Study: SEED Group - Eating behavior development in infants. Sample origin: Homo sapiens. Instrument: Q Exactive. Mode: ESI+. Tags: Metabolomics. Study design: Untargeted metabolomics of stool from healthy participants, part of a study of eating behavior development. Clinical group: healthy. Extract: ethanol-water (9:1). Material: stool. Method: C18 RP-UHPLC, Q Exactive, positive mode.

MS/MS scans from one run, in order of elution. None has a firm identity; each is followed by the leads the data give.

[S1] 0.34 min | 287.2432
100.0756,"100" <C5H10NO+ loss of C9H21N3O>
121.0647,"27" <C8H9O+ loss of C6H22N4O>
138.0913,"12" <C8H12NO+ loss of C6H19N3O>
156.0768,"5" <C6H10N3O2+ loss of C8H21N>
171.1491,"88" <C9H19N2O+ loss of C5H12N2O>
287.2435,"19" <C14H31N4O2+ (precursor)>
What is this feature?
Tentatively N1,N12-Diacetylspermine, CC(=O)NCCCNCCCCNCCCNC(C)=O (C14H30N4O2, [M+H]+).
Possible structures for C14H30N4O2 [M+H]+ (probability): N1,N12-Diacetylspermine, CC(=O)NCCCNCCCCNCCCNC(C)=O, p=64% | none of these, p=36%

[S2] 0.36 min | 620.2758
75.0442,"18" <C3H7O2+>
85.0284,"18" <C4H5O2+>
86.0964,"80" <C5H12N+>
91.0389,"10" <C3H7O3+>
97.0283,"7" <C5H5O2+>
127.0388,"11" <C6H7O3+>
132.1018,"100" <C6H14NO2+>
145.0494,"19" <C6H9O4+>
163.0600,"21" <C6H11O5+>
Identity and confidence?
Ion formula probably C24H46NO17+. Another ion of the same compound would help confirm this.

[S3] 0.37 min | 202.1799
62.0604,"16" <C2H8NO+ loss of C9H16O>
70.0654,"5" <C4H8N+ loss of C7H16O2>
84.0808,"8" <C5H10N+ loss of C6H14O2>
86.0965,"6" <C5H12N+ loss of C6H12O2>
100.0756,"17" <C5H10NO+ loss of C6H14O>
102.0913,"50" <C5H12NO+ loss of C6H12O>
114.0913,"6" <C6H12NO+ loss of C5H12O>
116.0705,"5" <C5H10NO2+ loss of C6H14>
129.1020,"7"
202.1800,"100" <C11H24NO2+ (precursor)>
Which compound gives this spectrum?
Tentatively 4-Hydroxy-1-(2-hydroxyethyl)-2,2,6,6-tetramethylpiperidine, CC1(C)CC(O)CC(C)(C)N1CCO or a related isomer (C11H23NO2, [M+H]+).
Possible structures for C11H23NO2 [M+H]+ (probability): 4-Hydroxy-1-(2-hydroxyethyl)-2,2,6,6-tetramethylpiperidine, CC1(C)CC(O)CC(C)(C)N1CCO, p=26% | none of these, p=74%

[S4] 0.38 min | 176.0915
56.0499,"7" <C3H6N+ loss of C4H8O4>
84.0444,"100" <C4H6NO+ loss of C3H8O3>
85.0284,"5" <C4H5O2+ loss of C3H9NO2>
130.0498,"48" <C5H8NO3+ loss of C2H6O>
130.0862,"50" <C6H12NO2+ loss of CH2O2>
131.0338,"8" <C5H7O4+ loss of C2H7N>
159.0652,"5" <C7H11O4+ loss of NH3>
176.0916,"8" <C7H14NO4+ (precursor)>
Which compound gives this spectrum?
[M+H]+ of C7H13NO4, probably Poly(gamma-ethyl L-glutamate), CCOC(=O)CCC(N)C(=O)O.
Possible structures for C7H13NO4 [M+H]+ (probability): Poly(gamma-ethyl L-glutamate), CCOC(=O)CCC(N)C(=O)O, p=77% | none of these, p=23%

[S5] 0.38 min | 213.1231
70.0654,"100" <C4H8N+ loss of C6H9NO3>
116.0705,"27" <C5H10NO2+ loss of C5H7NO>
213.1233,"35" <C10H17N2O3+ (precursor)>
What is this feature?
Likely Pro-Pro, O=C(O)C1CCCN1C(=O)C1CCCN1 or a close isomer (C10H16N2O3, [M+H]+).
Possible structures for C10H16N2O3 [M+H]+ (probability): Pro-Pro, O=C(O)C1CCCN1C(=O)C1CCCN1, p=74% | none of these, p=26%

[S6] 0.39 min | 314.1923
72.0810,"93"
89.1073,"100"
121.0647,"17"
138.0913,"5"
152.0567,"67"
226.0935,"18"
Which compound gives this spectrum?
Low-mass fragments fit 89.1073 C4H13N2+, 72.0810 C4H10N+.

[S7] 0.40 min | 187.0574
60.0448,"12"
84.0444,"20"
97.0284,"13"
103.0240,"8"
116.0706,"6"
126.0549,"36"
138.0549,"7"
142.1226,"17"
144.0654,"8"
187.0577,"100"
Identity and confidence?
Ion formula probably C6H12NaO5+. This scan alone may not settle the call.

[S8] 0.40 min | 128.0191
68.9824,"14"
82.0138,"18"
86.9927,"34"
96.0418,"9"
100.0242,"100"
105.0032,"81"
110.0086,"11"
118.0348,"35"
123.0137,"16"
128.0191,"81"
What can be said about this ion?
Likely magnesium adduct ion: MgC3H6NO3+.

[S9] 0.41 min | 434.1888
70.0654,"7" <C4H8N+>
72.0810,"17" <C4H10N+>
112.1121,"5" <C7H14N+>
127.0865,"14" <C6H11N2O+>
169.0972,"39" <C8H13N2O2+>
201.0691,"24"
306.1298,"5" <C12H24N3O2S2+ loss of C5H8N2O2>
323.1566,"11" <C12H27N4O2S2+ loss of C5H5NO2>
416.1788,"7" <C17H30N5O3S2+ loss of H2O>
434.1891,"100" <C17H32N5O4S2+ (precursor)>
What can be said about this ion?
Likely formula C17H31N5O4S2 ([M+H]+, ion C17H32N5O4S2+).

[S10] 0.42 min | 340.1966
72.0810,"7" <C4H10N+>
86.0965,"76" <C5H12N+>
87.0441,"8" <C4H7O2+>
103.0390,"9" <C4H7O3+>
121.0648,"20" <C8H9O+>
132.1019,"100" <C6H14NO2+>
138.0913,"8" <C8H12NO+>
163.0965,"18" <C7H15O4+ loss of C7H15NO4>
191.0914,"7" <C8H15O5+ loss of C6H15NO3>
209.1022,"16" <C8H17O6+ loss of C6H13NO2>
Which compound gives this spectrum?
Ion formula probably C14H30NO8+.

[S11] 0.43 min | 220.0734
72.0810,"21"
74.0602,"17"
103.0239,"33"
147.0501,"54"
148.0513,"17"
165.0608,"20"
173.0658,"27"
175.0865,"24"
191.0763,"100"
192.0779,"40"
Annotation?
Ion formula probably C10H15KNO2+. Another ion of the same compound would help confirm this. Much of the strong signal is not assigned to this ion.

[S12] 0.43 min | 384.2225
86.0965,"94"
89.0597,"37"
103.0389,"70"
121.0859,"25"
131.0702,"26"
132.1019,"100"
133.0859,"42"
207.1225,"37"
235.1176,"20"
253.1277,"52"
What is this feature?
Tentative formulas, best first: C16H34NO9+ (94% of fragment height). If C16H34NO9+: assigned ions: 253.1277 C10H21O7+, 235.1176 C10H19O6+, 207.1225 C9H19O5+, 131.0702 C6H11O3+, 103.0389 C4H7O3+, 89.0597 C4H9O2+.

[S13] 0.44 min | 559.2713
70.0654,"71" <C4H8N+>
72.0810,"100" <C4H10N+>
75.0443,"53" <C3H7O2+>
89.1073,"24" <C4H13N2+>
150.0913,"47" <C9H12NO+>
167.1178,"42" <C9H15N2O+>
198.1124,"34" <C10H16NO3+>
215.1394,"21" <C10H19N2O3+>
216.1233,"22" <C10H18NO4+>
559.2712,"35" <C22H43N2O14+ (precursor)>
Annotation?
Ion formula probably C22H43N2O14+. Another ion of the same compound would help confirm this.

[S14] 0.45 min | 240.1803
89.0597,"67" <C4H9O2+ loss of C6H17NO3>
107.0703,"7" <C4H11O3+ (*OCCOCCO)>
121.0648,"6" <C8H9O+ loss of C2H17NO4>
133.0859,"35"
151.0966,"5" <C6H15O4+ (*OCCOCCOCCO)>
177.1121,"8" <C8H17O4+ loss of C2H9NO>
195.1227,"100" <C8H19O5+ loss of C2H7N>
Best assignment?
[M+NH4]+ of C10H22O5, probably 3,6,9,12-Tetraoxatetradecan-1-ol, CCOCCOCCOCCOCCO. Likely class: Organooxygen compounds.
Possible structures for C10H22O5 [M+NH4]+ (probability): 3,6,9,12-Tetraoxatetradecan-1-ol, CCOCCOCCOCCOCCO, p=73% | none of these, p=27%

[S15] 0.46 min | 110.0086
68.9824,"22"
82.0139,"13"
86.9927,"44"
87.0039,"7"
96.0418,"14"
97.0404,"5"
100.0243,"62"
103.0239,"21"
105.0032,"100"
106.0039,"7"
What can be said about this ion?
Likely magnesium adduct ion: MgC3H4NO2+.

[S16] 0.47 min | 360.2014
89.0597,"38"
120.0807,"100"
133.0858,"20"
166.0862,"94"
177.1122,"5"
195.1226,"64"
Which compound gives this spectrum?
Tentative formulas, best first: C17H30NO7+ (90% of fragment height). If C17H30NO7+: fragment formulas: 195.1226 C8H19O5+, 177.1122 C8H17O4+, 166.0862 C9H12NO2+, 89.0597 C4H9O2+.

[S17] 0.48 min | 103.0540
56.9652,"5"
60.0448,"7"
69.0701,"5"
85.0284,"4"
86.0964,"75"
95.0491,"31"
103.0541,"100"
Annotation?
No annotation.

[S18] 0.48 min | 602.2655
75.0443,"41" <C3H7O2+>
85.0285,"15" <C4H5O2+>
86.0965,"15" <C5H12N+>
97.0284,"9" <C5H5O2+>
132.1019,"20" <C6H14NO2+>
210.1125,"18" <C11H16NO3+>
230.1386,"29" <C11H20NO4+>
258.1334,"43" <C12H20NO5+>
276.1437,"100" <C12H22NO6+>
438.1969,"24" <C18H32NO11+ loss of C6H12O5>
Best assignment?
Likely formula C24H43NO16 ([M+H]+, ion C24H44NO16+).

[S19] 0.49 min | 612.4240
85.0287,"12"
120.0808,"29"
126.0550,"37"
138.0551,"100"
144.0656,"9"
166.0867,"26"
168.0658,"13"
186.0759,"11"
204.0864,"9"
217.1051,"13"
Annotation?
Low-mass fragments fit 168.0658 C8H10NO3+, 144.0656 C6H10NO3+, 138.0551 C7H8NO2+, 120.0808 C8H10N+, 85.0287 C4H5O2+.

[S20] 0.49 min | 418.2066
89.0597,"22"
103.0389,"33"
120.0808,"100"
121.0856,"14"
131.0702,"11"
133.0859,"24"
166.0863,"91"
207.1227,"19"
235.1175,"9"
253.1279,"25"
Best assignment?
Tentative formulas, best first: C19H32NO9+ (97% of fragment height). Top candidate: [M+NH4]+ of C19H28O9. If C19H32NO9+: fragments: 253.1279 C10H21O7+, 235.1175 C10H19O6+, 207.1227 C9H19O5+, 166.0863 C9H12NO2+, 131.0702 C6H11O3+, 103.0389 C4H7O3+, 89.0597 C4H9O2+.

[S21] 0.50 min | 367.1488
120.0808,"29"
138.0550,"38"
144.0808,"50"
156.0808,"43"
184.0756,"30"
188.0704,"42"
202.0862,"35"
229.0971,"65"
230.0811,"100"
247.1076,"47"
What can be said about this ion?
Tentative formulas, best first: C17H23N2O7+ (100% of fragment height). Top candidate: [M+H]+ of C17H22N2O7. If C17H23N2O7+: main product ions: 247.1076 C13H15N2O3+, 230.0811 C13H12NO3+, 229.0971 C13H13N2O2+, 202.0862 C12H12NO2+, 188.0704 C11H10NO2+, 184.0756 C12H10NO+, 156.0808 C11H10N+, 144.0808 C10H10N+, 138.0550 C7H8NO2+, 120.0808 C8H10N+.

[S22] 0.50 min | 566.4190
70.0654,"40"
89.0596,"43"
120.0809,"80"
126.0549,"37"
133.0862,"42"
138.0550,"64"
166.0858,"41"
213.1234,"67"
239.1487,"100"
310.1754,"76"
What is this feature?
Low-mass fragments fit 120.0809 C8H10N+, 89.0596 C4H9O2+, 70.0654 C4H8N+.

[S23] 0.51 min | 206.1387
58.0656,"13" <C3H8N+ loss of C6H12O4>
74.0239,"11" <C2H4NO2+ loss of C7H16O2>
76.0759,"100" <C3H10NO+ loss of C6H10O3>
89.0597,"6" <C4H9O2+ loss of C5H11NO2>
102.0549,"23" <C4H8NO2+ loss of C5H12O2>
120.0808,"32" <C8H10N+ loss of CH10O4>
166.0862,"7"
170.1175,"16" <C9H16NO2+ loss of 2 H2O>
188.1281,"34" <C9H18NO3+ loss of H2O>
206.1386,"52" <C9H20NO4+ (precursor)>
Which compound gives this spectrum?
Tentatively Dexpanthenol, CC(C)(CO)C(O)C(=O)NCCCO (C9H19NO4, [M+H]+). Likely class: Fatty Acyls.
Possible structures for C9H19NO4 [M+H]+ (probability): Dexpanthenol, CC(C)(CO)C(O)C(=O)NCCCO, p=56% | none of these, p=44%

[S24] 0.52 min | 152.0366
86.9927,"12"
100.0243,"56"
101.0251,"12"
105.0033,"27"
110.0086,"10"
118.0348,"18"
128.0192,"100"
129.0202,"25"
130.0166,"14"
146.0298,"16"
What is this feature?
Unknown.

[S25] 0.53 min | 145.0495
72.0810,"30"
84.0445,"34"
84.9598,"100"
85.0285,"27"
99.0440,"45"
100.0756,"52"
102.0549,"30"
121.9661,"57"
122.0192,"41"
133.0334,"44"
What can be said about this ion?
Mass differences fit CH2O2 to 99.0440, C2H4O2 to 85.0285. Low-mass fragments fit 85.0285 C4H5O2+, 84.0445 C4H6NO+.

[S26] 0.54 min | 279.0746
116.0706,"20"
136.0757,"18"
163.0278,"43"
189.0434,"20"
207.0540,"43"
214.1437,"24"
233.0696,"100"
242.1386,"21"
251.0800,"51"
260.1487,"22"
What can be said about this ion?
Mass differences fit CO to 251.0800, CH2O2 to 233.0696. Low-mass fragments fit 116.0706 C5H10NO2+. Tentative formulas, best first: C10H16ClN2O5+ (71% of fragment height).

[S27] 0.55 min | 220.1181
56.9652,"17"
90.0549,"100" <C3H8NO2+ loss of C6H10O3>
116.0342,"16" <C4H6NO3+ loss of C5H12O2>
133.0171,"18"
175.0865,"23"
184.0968,"25" <C9H14NO3+ loss of 2 H2O>
189.0433,"18"
191.0590,"37"
202.1072,"32" <C9H16NO4+ loss of H2O>
220.1165,"39" <C9H18NO5+ (precursor)>
What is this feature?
Tentatively pantothenic acid, CC(C)(CO)C(O)C(=O)NCCC(=O)O (C9H17NO5, [M+H]+).
Possible structures for C9H17NO5 [M+H]+ (probability): pantothenic acid, CC(C)(CO)C(O)C(=O)NCCC(=O)O, p=56% | none of these, p=44%

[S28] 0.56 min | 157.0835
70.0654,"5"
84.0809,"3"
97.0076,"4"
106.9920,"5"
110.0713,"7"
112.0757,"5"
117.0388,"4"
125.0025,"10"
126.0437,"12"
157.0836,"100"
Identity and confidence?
Low-mass fragments fit 84.0809 C5H10N+.

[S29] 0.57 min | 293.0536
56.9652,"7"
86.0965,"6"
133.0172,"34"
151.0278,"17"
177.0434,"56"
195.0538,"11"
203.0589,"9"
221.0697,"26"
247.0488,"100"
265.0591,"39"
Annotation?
Likely calcium adduct ion: CaC9H17O8+.

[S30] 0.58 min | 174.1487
72.0810,"7" <C4H10N+ loss of C5H10O2>
74.0602,"56" <C3H8NO+ loss of C6H12O>
84.0808,"7" <C5H10N+ loss of C4H10O2>
86.0965,"11" <C5H12N+ loss of C4H8O2>
87.0441,"24" <C4H7O2+ loss of C5H13N>
102.0549,"10" <C4H8NO2+ loss of C5H12>
118.0862,"7" <C5H12NO2+ loss of C4H8>
123.1168,"7"
129.1021,"13"
174.1488,"100" <C9H20NO2+ (precursor)>
What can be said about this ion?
Likely formula C9H19NO2 ([M+H]+, ion C9H20NO2+).
